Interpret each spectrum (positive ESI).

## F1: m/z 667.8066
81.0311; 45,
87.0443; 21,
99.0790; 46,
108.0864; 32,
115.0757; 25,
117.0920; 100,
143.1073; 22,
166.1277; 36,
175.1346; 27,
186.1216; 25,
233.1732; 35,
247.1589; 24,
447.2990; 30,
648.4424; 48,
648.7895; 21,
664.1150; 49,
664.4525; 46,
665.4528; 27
Low-mass fragments fit 115.0757 C6H11O2+, 87.0443 C4H7O2+. Elutes at 564 s.

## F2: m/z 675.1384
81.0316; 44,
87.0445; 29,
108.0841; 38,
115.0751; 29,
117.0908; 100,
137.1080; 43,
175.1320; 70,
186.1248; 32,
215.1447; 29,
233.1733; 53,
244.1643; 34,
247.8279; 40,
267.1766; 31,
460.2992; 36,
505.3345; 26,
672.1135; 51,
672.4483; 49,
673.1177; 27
Low-mass fragments fit 117.0908 C6H13O2+, 115.0751 C6H11O2+, 87.0445 C4H7O2+. Elutes at 565 s.

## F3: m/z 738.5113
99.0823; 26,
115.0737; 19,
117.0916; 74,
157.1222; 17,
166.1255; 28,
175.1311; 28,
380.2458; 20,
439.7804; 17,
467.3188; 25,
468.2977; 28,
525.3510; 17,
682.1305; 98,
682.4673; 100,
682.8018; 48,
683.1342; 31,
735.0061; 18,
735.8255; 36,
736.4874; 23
Low-mass fragments fit 157.1222 C9H17O2+. Elutes at 569 s.

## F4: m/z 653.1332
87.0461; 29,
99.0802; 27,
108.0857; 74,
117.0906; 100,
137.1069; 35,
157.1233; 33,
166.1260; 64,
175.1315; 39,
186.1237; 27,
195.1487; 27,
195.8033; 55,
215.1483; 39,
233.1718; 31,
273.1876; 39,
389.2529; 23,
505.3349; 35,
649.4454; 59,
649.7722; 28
Low-mass fragments fit 137.1069 C8H13N2+, 117.0906 C6H13O2+, 99.0802 C6H11O+. Elutes at 570 s.

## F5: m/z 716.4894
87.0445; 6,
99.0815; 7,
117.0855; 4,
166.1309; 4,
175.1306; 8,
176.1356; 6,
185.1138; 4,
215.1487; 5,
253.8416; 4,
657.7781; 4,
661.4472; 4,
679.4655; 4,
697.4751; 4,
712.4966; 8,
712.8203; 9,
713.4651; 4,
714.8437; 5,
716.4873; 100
Tentative composition C38H71NO9P+. A better scan would help confirm this. Elutes at 570 s.

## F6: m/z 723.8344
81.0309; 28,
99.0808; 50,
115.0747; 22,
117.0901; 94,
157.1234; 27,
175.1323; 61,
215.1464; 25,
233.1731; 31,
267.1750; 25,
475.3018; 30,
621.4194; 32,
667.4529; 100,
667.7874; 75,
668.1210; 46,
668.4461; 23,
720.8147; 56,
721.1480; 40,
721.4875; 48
Low-mass fragments fit 99.0808 C6H11O+. Elutes at 571 s.

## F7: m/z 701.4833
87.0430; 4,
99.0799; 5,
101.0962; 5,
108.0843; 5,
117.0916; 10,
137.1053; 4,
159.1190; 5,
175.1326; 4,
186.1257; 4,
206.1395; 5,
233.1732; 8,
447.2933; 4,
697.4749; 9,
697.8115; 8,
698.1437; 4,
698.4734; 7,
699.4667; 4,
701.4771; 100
Low-mass fragments fit 101.0962 C6H13O+. Elutes at 574 s.

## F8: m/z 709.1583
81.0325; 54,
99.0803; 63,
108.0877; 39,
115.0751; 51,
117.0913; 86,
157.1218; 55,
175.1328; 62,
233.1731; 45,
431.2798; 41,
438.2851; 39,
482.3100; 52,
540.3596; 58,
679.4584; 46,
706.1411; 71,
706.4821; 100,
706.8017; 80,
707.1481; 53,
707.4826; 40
Low-mass fragments fit 157.1218 C9H17O2+, 117.0913 C6H13O2+, 115.0751 C6H11O2+, 99.0803 C6H11O+. Elutes at 575 s.

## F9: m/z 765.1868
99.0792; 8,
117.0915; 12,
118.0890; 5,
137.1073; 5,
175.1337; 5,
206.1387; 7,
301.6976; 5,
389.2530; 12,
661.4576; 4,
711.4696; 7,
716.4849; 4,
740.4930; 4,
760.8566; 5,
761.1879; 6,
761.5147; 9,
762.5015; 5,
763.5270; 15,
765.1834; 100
Tentative composition C32H38NaO20+. A better scan would help confirm this. Elutes at 577 s.

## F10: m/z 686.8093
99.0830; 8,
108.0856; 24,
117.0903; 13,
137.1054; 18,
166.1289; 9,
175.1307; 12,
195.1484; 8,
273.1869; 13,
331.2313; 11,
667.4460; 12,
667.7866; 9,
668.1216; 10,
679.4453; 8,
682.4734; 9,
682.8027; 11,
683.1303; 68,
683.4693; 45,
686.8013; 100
No annotation. Elutes at 578 s.

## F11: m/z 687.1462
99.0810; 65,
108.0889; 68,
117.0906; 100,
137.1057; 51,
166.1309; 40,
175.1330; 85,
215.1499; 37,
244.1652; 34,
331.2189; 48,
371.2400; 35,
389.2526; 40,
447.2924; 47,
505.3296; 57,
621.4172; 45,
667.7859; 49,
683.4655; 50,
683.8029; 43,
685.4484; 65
Low-mass fragments fit 117.0906 C6H13O2+, 99.0810 C6H11O+. Elutes at 578 s.

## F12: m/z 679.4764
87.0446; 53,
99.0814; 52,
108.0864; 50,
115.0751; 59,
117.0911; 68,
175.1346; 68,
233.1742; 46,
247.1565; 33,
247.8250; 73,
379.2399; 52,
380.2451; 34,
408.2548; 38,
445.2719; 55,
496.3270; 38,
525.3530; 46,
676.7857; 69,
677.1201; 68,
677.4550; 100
Low-mass fragments fit 117.0911 C6H13O2+, 115.0751 C6H11O2+, 87.0446 C4H7O2+. Elutes at 579 s.

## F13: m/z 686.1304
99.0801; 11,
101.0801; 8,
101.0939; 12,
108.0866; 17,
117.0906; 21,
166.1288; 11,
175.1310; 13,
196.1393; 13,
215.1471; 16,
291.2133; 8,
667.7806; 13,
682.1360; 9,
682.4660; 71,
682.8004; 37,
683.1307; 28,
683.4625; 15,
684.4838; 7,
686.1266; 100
Low-mass fragments fit 117.0906 C6H13O2+, 99.0801 C6H11O+. Elutes at 580 s.

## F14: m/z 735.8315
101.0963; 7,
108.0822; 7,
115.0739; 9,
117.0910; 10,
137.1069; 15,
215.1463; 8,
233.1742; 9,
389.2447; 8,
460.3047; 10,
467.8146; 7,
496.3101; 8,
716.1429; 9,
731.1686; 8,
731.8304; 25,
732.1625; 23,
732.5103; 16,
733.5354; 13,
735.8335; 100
Low-mass fragments fit 137.1069 C8H13N2+, 117.0910 C6H13O2+, 101.0963 C6H13O+. Elutes at 580 s.

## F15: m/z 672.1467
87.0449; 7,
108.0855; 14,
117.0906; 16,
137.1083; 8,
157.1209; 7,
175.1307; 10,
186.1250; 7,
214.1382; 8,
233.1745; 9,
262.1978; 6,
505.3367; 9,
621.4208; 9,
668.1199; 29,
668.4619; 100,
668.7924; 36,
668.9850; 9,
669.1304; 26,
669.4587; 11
Low-mass fragments fit 117.0906 C6H13O2+. Elutes at 581 s.

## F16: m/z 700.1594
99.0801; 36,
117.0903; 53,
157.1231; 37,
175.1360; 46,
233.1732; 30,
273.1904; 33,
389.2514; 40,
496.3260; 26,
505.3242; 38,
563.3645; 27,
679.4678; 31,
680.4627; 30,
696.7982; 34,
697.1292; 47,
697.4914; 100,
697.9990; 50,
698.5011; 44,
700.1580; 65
Low-mass fragments fit 99.0801 C6H11O+. Elutes at 582 s.

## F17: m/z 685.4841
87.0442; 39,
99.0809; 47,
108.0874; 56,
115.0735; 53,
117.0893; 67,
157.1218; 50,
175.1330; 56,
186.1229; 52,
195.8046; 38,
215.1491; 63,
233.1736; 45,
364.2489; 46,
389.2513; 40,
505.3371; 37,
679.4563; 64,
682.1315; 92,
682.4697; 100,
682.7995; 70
Low-mass fragments fit 157.1218 C9H17O2+, 99.0809 C6H11O+, 87.0442 C4H7O2+. Elutes at 584 s.

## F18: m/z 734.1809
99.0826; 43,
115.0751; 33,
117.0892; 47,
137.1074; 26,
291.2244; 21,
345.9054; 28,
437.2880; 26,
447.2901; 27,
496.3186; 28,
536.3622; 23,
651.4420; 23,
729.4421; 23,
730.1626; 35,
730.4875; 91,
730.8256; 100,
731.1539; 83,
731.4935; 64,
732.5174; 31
Low-mass fragments fit 137.1074 C8H13N2+, 115.0751 C6H11O2+. Elutes at 587 s.

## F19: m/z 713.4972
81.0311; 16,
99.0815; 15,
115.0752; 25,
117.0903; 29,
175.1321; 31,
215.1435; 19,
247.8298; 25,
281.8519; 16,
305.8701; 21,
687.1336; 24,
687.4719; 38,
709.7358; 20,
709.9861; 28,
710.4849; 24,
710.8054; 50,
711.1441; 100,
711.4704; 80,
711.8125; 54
Low-mass fragments fit 115.0752 C6H11O2+. Elutes at 588 s.

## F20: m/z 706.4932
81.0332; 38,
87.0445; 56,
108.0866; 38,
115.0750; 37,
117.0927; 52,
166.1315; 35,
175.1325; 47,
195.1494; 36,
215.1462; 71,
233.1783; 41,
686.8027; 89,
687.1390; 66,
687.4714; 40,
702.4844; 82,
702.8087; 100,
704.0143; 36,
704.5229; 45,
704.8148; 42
Low-mass fragments fit 115.0750 C6H11O2+, 87.0445 C4H7O2+, 81.0332 C5H5O+. Elutes at 590 s.

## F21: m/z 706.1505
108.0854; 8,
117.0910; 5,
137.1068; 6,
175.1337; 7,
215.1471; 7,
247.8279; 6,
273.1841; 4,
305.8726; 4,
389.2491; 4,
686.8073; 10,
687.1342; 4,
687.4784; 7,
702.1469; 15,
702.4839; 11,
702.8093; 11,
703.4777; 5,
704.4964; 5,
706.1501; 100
Low-mass fragments fit 137.1068 C8H13N2+, 117.0910 C6H13O2+. Elutes at 592 s.

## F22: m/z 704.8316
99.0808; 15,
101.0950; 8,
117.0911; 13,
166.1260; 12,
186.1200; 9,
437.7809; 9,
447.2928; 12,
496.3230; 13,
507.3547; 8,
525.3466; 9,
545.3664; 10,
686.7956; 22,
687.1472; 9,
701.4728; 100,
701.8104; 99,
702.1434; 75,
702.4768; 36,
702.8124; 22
Low-mass fragments fit 117.0911 C6H13O2+, 99.0808 C6H11O+. Elutes at 594 s.

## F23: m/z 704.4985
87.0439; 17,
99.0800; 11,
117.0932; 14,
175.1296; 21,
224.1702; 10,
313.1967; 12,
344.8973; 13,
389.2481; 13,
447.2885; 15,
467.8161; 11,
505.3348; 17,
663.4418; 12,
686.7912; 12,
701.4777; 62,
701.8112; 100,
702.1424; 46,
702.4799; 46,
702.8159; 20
Low-mass fragments fit 87.0439 C4H7O2+. Elutes at 595 s.

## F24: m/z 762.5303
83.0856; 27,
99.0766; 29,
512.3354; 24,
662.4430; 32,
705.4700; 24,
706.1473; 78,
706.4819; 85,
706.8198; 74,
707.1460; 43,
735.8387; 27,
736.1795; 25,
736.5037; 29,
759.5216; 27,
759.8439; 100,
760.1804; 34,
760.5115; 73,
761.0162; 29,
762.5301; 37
Tentative composition C40H77NO10P+. A better scan would help confirm this. Some main peaks are unassigned, so the spectrum may be mixed. Elutes at 596 s.

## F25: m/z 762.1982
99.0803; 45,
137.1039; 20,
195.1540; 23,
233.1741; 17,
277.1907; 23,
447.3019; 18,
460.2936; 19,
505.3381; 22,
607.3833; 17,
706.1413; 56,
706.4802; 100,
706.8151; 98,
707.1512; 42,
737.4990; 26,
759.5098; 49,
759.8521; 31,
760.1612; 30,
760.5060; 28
Low-mass fragments fit 99.0803 C6H11O+. Elutes at 597 s.
